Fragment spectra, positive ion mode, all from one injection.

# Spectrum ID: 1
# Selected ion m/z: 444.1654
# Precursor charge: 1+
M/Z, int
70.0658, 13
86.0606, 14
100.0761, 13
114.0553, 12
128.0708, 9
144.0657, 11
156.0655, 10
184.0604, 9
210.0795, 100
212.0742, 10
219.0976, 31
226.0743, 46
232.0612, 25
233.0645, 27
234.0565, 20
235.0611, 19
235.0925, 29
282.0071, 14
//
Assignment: Low-mass fragments fit 144.0657 C6H10NO3+, 114.0553 C5H8NO2+, 100.0761 C5H10NO+, 86.0606 C4H8NO+, 70.0658 C4H8N+. It comes off at 90 s.

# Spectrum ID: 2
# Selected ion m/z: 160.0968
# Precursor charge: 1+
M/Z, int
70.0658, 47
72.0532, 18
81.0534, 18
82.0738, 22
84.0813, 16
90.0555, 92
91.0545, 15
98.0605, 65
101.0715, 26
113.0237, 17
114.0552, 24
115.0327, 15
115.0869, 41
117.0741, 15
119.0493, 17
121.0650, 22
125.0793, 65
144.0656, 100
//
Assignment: Likely formula C7H13NO3 ([M+H]+, ion C7H14NO3+). It comes off at 93 s.

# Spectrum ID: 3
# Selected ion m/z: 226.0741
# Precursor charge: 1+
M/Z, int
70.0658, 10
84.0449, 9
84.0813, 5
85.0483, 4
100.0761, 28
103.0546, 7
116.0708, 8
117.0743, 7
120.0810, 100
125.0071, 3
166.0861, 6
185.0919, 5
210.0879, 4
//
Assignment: Composition C7H16NO5S+; not identified further. This scan alone may not settle the call. Some main peaks are unassigned, so the spectrum may be mixed. It comes off at 100 s.

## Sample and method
Organism or sample type: Streptomyces clavuligerus
MS platform: Q Exactive
This injection: extract: methanol; genotype: nocE overexpression
Project: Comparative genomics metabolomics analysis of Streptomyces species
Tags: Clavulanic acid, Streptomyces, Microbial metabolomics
